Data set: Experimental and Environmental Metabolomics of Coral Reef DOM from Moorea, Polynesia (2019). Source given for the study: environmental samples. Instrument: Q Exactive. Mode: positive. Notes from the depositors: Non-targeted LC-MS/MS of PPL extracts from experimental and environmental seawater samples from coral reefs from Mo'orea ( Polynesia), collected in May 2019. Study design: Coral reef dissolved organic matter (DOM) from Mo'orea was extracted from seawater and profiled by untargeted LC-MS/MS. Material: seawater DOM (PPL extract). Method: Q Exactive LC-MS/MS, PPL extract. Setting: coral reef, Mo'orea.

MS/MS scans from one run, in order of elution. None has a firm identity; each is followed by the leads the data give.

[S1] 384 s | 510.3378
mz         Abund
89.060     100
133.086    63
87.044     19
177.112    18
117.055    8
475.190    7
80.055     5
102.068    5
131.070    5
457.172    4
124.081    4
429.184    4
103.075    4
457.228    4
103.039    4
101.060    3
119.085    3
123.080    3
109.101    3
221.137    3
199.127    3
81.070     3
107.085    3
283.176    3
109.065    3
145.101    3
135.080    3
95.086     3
Fragments with one fitting formula: 133.086 C6H13O3+, 117.055 C5H9O3+, 89.060 C4H9O2+, 87.044 C4H7O2+. Possible markers: 133.086 (polyethylene glycol unit), 89.060 (polyethylene glycol unit).

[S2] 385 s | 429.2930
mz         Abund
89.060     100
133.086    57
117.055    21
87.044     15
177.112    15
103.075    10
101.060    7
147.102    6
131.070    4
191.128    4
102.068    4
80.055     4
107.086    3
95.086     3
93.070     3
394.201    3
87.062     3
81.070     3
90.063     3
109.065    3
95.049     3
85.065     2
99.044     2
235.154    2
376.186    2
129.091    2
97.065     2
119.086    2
Fragments with one fitting formula: 147.102 C7H15O3+, 133.086 C6H13O3+, 117.055 C5H9O3+, 103.075 C5H11O2+, 101.060 C5H9O2+, 89.060 C4H9O2+, 87.044 C4H7O2+. Possible markers: 133.086 (polyethylene glycol unit), 89.060 (polyethylene glycol unit).

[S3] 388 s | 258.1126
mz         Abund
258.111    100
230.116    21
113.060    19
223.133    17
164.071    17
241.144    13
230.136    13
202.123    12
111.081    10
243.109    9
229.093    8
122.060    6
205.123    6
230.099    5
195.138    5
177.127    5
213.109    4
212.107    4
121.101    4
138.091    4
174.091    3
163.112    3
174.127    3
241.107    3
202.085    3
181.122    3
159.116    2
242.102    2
Neutral losses: CH2O2 to 212.107. Fragments with one fitting formula: 163.112 C11H15O+, 138.091 C8H12NO+, 122.060 C7H8NO+, 113.060 C6H9O2+, 111.081 C7H11O+.

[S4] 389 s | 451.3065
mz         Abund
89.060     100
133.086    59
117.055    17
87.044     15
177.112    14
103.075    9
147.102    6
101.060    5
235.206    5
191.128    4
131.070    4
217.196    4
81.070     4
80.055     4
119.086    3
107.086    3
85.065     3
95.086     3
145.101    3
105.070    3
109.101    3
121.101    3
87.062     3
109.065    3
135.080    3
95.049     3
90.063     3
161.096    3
Formula candidates: C26H43O6+, score 0.54. If C26H43O6+: peaks explained: 235.206 C16H27O+, 191.128 C9H19O4+, 147.102 C7H15O3+, 117.055 C5H9O3+, 103.075 C5H11O2+, 101.060 C5H9O2+, 87.044 C4H7O2+.

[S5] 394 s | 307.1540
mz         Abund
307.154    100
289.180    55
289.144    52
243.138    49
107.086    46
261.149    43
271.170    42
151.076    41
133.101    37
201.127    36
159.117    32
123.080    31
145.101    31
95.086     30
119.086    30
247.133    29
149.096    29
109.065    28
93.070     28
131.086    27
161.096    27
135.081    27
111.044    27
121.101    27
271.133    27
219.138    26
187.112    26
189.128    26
The ion is C17H23O5+.
Peaks:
- m/z 93.070 C7H9+
- m/z 95.086 C7H11+
- m/z 107.086 C8H11+
- m/z 109.065 C7H9O+
- m/z 111.044 C6H7O2+
- m/z 119.086 C9H11+
- m/z 123.080 C8H11O+
- m/z 131.086 C10H11+
- m/z 133.101 C10H13+
- m/z 135.081 C9H11O+
- m/z 145.101 C11H13+
- m/z 149.096 C10H13O+
- m/z 151.076 C9H11O2+
- m/z 159.117 C12H15+
- m/z 161.096 C11H13O+
- m/z 187.112 C13H15O+
- m/z 189.128 C13H17O+
- m/z 201.127 C14H17O+
- m/z 219.138 C14H19O2+ (loss of C3H4O3)
- m/z 243.138 C16H19O2+ (loss of CH2O2 + H2O)
- m/z 247.133 C15H19O3+ (loss of C2H4O2)
- m/z 261.149 C16H21O3+ (loss of CH2O2)
- m/z 271.133 C17H19O3+ (loss of 2 H2O)
- m/z 289.144 C17H21O4+ (loss of H2O)
- m/z 307.154 C17H23O5+ precursor

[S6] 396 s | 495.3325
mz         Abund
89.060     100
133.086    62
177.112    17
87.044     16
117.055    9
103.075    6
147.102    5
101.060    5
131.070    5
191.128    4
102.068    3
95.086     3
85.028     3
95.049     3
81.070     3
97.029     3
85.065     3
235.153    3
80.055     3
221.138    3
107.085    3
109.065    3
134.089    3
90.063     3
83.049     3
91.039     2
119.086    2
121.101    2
Formula candidates: C28H47O7+, score 0.78. If C28H47O7+: main product ions: 191.128 C9H19O4+, 147.102 C7H15O3+, 131.070 C6H11O3+, 117.055 C5H9O3+, 103.075 C5H11O2+, 101.060 C5H9O2+, 87.044 C4H7O2+.

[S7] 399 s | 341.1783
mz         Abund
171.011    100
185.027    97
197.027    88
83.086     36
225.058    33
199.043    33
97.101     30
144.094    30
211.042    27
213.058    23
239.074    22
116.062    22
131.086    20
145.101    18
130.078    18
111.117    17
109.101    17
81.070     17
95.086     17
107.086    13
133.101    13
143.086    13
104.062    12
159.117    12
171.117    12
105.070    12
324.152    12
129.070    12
Best ion formula, uncertain: C18H29O4S+.
Peaks:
- m/z 81.070 C6H9+
- m/z 83.086 C6H11+
- m/z 95.086 C7H11+
- m/z 97.101 C7H13+
- m/z 104.062 C8H8+•
- m/z 105.070 C8H9+
- m/z 107.086 C8H11+
- m/z 109.101 C8H13+
- m/z 111.117 C8H15+
- m/z 116.062 C9H8+•
- m/z 129.070 C10H9+
- m/z 130.078 C10H10+•
- m/z 131.086 C10H11+
- m/z 133.101 C10H13+
- m/z 143.086 C11H11+
- m/z 144.094 C11H12+•
- m/z 145.101 C11H13+
- m/z 159.117 C12H15+
- m/z 171.011 C7H7O3S+
- m/z 171.117 C13H15+
- m/z 185.027 C8H9O3S+
- m/z 197.027 C9H9O3S+
- m/z 199.043 C9H11O3S+
- m/z 211.042 C10H11O3S+
- m/z 213.058 C10H13O3S+
- m/z 225.058 C11H13O3S+
- m/z 239.074 C12H15O3S+

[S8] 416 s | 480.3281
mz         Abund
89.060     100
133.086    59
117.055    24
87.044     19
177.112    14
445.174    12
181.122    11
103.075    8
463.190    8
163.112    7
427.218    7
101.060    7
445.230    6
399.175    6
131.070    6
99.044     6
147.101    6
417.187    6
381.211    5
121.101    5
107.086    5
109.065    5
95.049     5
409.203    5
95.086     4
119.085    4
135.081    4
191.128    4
Fragments with one fitting formula: 163.112 C11H15O+, 147.101 C7H15O3+, 133.086 C6H13O3+, 131.070 C6H11O3+, 117.055 C5H9O3+, 107.086 C8H11+, 103.075 C5H11O2+, 101.060 C5H9O2+, 99.044 C5H7O2+, 89.060 C4H9O2+, 87.044 C4H7O2+. Possible markers: 133.086 (polyethylene glycol unit), 89.060 (polyethylene glycol unit).

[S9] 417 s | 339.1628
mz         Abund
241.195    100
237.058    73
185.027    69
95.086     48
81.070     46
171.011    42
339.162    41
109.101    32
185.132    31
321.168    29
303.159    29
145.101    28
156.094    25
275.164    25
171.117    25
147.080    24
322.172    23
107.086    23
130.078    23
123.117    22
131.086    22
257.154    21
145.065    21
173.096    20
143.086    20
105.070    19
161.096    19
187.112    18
Formula candidates: C18H27O4S+, score 0.68. If C18H27O4S+: main product ions: 303.159 C18H23O4+, 275.164 C17H23O3+, 257.154 C17H21O2+, 241.195 C18H25+, 237.058 C12H13O3S+, 187.112 C13H15O+, 185.132 C14H17+, 185.027 C8H9O3S+, 173.096 C12H13O+, 171.117 C13H15+, 171.011 C7H7O3S+, 161.096 C11H13O+, 147.080 C10H11O+, 145.101 C11H13+, 145.065 C10H9O+, 143.086 C11H11+, 131.086 C10H11+, 123.117 C9H15+, 109.101 C8H13+, 107.086 C8H11+, 105.070 C8H9+, 95.086 C7H11+, 81.070 C6H9+.

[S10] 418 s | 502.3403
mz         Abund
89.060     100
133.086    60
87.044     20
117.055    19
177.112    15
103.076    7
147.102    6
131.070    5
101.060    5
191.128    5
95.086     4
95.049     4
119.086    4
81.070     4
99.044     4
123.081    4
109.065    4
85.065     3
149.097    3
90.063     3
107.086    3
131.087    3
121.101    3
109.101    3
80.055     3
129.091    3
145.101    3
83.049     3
Best ion formula, uncertain: C23H52NO8S+. This spectrum alone may not be enough to confirm it.
Peaks:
- m/z 81.070 C6H9+
- m/z 87.044 C4H7O2+
- m/z 89.060 C4H9O2+
- m/z 95.049 C6H7O+
- m/z 95.086 C7H11+
- m/z 101.060 C5H9O2+
- m/z 103.076 C5H11O2+
- m/z 117.055 C5H9O3+
- m/z 119.086 C9H11+
- m/z 131.070 C6H11O3+
- m/z 133.086 C6H13O3+
- m/z 147.102 C7H15O3+
- m/z 177.112 C8H17O4+
- m/z 191.128 C9H19O4+
Ranked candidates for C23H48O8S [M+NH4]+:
- 0.33 CCCCCCCCCCCCCCCOCCOCCOCCOCCOS(=O)(=O)O
- 0.67 none of these

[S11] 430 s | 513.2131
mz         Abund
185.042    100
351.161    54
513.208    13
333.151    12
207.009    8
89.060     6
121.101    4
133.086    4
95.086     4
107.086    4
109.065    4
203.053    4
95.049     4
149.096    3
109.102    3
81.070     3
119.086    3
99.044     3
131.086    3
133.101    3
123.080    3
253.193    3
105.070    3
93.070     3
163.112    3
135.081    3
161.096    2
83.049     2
Best ion formula, uncertain: C23H38NaO9S+. This ion alone may not settle the call.
Peaks:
- m/z 89.060 C4H9O2+
- m/z 133.086 C6H13O3+
- m/z 207.009 C8H8NaO3S+
- m/z 333.151 C17H26NaO3S+
- m/z 351.161 C17H28NaO4S+
- m/z 513.208 C23H38NaO9S+ precursor

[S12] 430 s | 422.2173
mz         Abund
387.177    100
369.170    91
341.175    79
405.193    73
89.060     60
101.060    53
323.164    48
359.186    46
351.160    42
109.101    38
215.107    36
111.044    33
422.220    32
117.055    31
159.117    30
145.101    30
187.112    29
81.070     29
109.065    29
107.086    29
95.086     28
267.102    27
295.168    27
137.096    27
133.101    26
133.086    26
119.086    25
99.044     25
Best ion formula, uncertain: C22H32NO7+.
Peaks:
- m/z 81.070 C6H9+
- m/z 89.060 C4H9O2+
- m/z 95.086 C7H11+
- m/z 99.044 C5H7O2+
- m/z 101.060 C5H9O2+
- m/z 107.086 C8H11+
- m/z 109.065 C7H9O+
- m/z 109.101 C8H13+
- m/z 111.044 C6H7O2+
- m/z 117.055 C5H9O3+
- m/z 119.086 C9H11+
- m/z 133.086 C6H13O3+
- m/z 133.101 C10H13+
- m/z 137.096 C9H13O+
- m/z 145.101 C11H13+
- m/z 159.117 C12H15+
- m/z 187.112 C13H15O+
- m/z 215.107 C14H15O2+
- m/z 295.168 C20H23O2+
- m/z 323.164 C21H23O3+ (loss of CH9NO4)
- m/z 341.175 C21H25O4+ (loss of CH7NO3)
- m/z 351.160 C22H23O4+ (loss of H9NO3)
- m/z 359.186 C21H27O5+ (loss of CH5NO2)
- m/z 369.170 C22H25O5+ (loss of 2 H2O + NH3)
- m/z 422.220 C22H32NO7+ precursor

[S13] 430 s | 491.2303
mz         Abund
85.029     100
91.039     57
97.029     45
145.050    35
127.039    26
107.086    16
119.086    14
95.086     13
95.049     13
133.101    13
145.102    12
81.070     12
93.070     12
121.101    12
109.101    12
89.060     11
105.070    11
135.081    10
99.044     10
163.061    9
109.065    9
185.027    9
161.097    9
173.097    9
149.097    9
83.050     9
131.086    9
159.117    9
Best ion formula, uncertain: C23H39O9S+. This ion alone may not settle the call.
Peaks:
- m/z 81.070 C6H9+
- m/z 83.050 C5H7O+
- m/z 85.029 C4H5O2+
- m/z 89.060 C4H9O2+
- m/z 91.039 C3H7O3+
- m/z 93.070 C7H9+
- m/z 95.049 C6H7O+
- m/z 95.086 C7H11+
- m/z 97.029 C5H5O2+
- m/z 99.044 C5H7O2+
- m/z 105.070 C8H9+
- m/z 107.086 C8H11+
- m/z 109.065 C7H9O+
- m/z 109.101 C8H13+
- m/z 119.086 C9H11+
- m/z 127.039 C6H7O3+
- m/z 131.086 C10H11+
- m/z 133.101 C10H13+
- m/z 135.081 C9H11O+
- m/z 145.050 C6H9O4+
- m/z 145.102 C11H13+
- m/z 149.097 C10H13O+
- m/z 159.117 C12H15+
- m/z 161.097 C11H13O+
- m/z 163.061 C6H11O5+
- m/z 173.097 C12H13O+
- m/z 185.027 C8H9O3S+

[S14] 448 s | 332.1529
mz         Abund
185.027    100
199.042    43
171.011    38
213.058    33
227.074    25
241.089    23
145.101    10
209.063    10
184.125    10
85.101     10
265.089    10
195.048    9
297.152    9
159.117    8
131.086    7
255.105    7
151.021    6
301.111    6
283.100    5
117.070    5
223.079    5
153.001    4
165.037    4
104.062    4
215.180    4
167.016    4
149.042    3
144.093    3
Likely formula C15H22O5S ([M+NH4]+, ion C15H26NO5S+).
Peaks:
- m/z 85.101 C6H13+
- m/z 117.070 C9H9+
- m/z 131.086 C10H11+
- m/z 145.101 C11H13+
- m/z 151.021 C8H7OS+
- m/z 153.001 C7H5O2S+
- m/z 159.117 C12H15+
- m/z 165.037 C9H9OS+
- m/z 171.011 C7H7O3S+
- m/z 185.027 C8H9O3S+
- m/z 199.042 C9H11O3S+
- m/z 213.058 C10H13O3S+
- m/z 223.079 C12H15O2S+
- m/z 227.074 C11H15O3S+
- m/z 241.089 C12H17O3S+ (loss of C3H9NO2)
- m/z 255.105 C13H19O3S+ (loss of C2H7NO2)
- m/z 265.089 C14H17O3S+ (loss of CH9NO2)
- m/z 283.100 C14H19O4S+ (loss of CH7NO)
- m/z 301.111 C14H21O5S+ (loss of CH5N)

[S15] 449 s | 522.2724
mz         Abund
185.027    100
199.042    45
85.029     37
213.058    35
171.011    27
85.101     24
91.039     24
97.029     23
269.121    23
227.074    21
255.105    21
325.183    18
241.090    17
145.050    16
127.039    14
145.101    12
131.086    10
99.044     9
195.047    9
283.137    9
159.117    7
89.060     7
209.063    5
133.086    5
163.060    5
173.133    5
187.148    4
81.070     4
Likely formula C24H40O9S ([M+NH4]+, ion C24H44NO9S+). A better scan would help confirm this.
Peaks:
- m/z 81.070 C6H9+
- m/z 85.029 C4H5O2+
- m/z 85.101 C6H13+
- m/z 89.060 C4H9O2+
- m/z 91.039 C3H7O3+
- m/z 97.029 C5H5O2+
- m/z 99.044 C5H7O2+
- m/z 127.039 C6H7O3+
- m/z 131.086 C10H11+
- m/z 133.086 C6H13O3+
- m/z 145.050 C6H9O4+
- m/z 145.101 C11H13+
- m/z 159.117 C12H15+
- m/z 163.060 C6H11O5+
- m/z 171.011 C7H7O3S+
- m/z 173.133 C13H17+
- m/z 185.027 C8H9O3S+
- m/z 187.148 C14H19+
- m/z 195.047 C10H11O2S+
- m/z 199.042 C9H11O3S+
- m/z 209.063 C11H13O2S+
- m/z 213.058 C10H13O3S+
- m/z 227.074 C11H15O3S+
- m/z 241.090 C12H17O3S+
- m/z 255.105 C13H19O3S+
- m/z 269.121 C14H21O3S+
- m/z 283.137 C15H23O3S+
- m/z 325.183 C18H29O3S+
